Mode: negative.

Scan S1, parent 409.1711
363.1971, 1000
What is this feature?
Composition C17H29O11-; not identified further. This scan alone may not settle the call. Some main peaks are unassigned, so the spectrum may be mixed. Eluted at 26.8 min. Collision energy 35.

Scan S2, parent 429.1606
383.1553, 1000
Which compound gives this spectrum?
Ion formula probably C16H29O13-. (p = 0.82). Eluted at 26.8 min. Collision energy 35.
Peak formulas, by exact mass: 383.1553 C15H27O11- loss of CH2O2

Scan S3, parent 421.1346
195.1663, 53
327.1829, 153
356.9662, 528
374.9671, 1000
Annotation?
Ion formula probably C17H25O12-. This scan alone may not settle the call. Some main peaks are unassigned, so the spectrum may be mixed. Eluted at 26.9 min. Collision energy 35.

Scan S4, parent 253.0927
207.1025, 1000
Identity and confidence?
Ion formula probably C9H17O8-. Some main peaks are unassigned, so the spectrum may be mixed. Eluted at 27.1 min. Collision energy 35.

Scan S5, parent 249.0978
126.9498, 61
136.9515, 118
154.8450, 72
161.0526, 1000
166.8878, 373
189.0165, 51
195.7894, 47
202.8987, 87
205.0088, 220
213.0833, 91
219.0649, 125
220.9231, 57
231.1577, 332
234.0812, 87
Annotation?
Composition C10H17O7-; not identified further. Another ion of the same compound would help confirm this. Some main peaks are unassigned, so the spectrum may be mixed. Eluted at 27.4 min. Collision energy 35.

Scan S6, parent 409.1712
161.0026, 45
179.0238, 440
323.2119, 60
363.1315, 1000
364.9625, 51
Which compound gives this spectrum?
Composition C17H29O11-; not identified further. This scan alone may not settle the call. Eluted at 27.4 min. Collision energy 35.

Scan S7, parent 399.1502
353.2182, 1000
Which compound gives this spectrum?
Ion formula probably C15H27O12-. This scan alone may not settle the call. Some main peaks are unassigned, so the spectrum may be mixed. Eluted at 27.5 min. Collision energy 35.

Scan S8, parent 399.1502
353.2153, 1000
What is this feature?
Ion formula probably C15H27O12-. This scan alone may not settle the call. Some main peaks are unassigned, so the spectrum may be mixed. Eluted at 27.5 min. Collision energy 35.

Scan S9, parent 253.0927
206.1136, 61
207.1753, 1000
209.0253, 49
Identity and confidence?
Ion formula probably C9H17O8-. Some main peaks are unassigned, so the spectrum may be mixed. Eluted at 27.6 min. Collision energy 35.

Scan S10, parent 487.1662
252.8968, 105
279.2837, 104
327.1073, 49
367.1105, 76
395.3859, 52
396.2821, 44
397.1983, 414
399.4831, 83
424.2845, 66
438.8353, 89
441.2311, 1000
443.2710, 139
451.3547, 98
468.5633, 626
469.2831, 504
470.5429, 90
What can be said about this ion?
Ion formula probably C18H31O15-. Some main peaks are unassigned, so the spectrum may be mixed. Eluted at 27.7 min. Collision energy 35.

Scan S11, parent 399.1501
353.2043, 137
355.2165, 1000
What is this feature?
Ion formula probably C15H27O12-. Another ion of the same compound would help confirm this. Some main peaks are unassigned, so the spectrum may be mixed. Eluted at 27.7 min. Collision energy 35.

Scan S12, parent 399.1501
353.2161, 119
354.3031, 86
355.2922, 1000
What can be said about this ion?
Ion formula probably C15H27O12-. Another ion of the same compound would help confirm this. Some main peaks are unassigned, so the spectrum may be mixed. Eluted at 27.8 min. Collision energy 35.

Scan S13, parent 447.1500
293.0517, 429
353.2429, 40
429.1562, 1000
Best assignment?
Ion formula probably C19H27O12-. Another ion of the same compound would help confirm this. Some main peaks are unassigned, so the spectrum may be mixed. Eluted at 27.9 min. Collision energy 35.

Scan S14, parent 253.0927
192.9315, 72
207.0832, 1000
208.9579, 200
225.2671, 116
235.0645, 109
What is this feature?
Ion formula probably C9H17O8-. Some main peaks are unassigned, so the spectrum may be mixed. Eluted at 28.0 min. Collision energy 35.

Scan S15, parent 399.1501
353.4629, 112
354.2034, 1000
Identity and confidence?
Ion formula probably C15H27O12-. Another ion of the same compound would help confirm this. Some main peaks are unassigned, so the spectrum may be mixed. Eluted at 28.0 min. Collision energy 35.

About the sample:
Listed for the study as a whole: Petroselinum crispum, blank sample
MS platform: LTQ-FT (Thermo Fisher Scientific)
Sample: treatment: cultivation shelf grown; cultivar: Paramount; organism: Petroselinum crispum; tissue: shoot
Study: LC-MS analysis of parsley
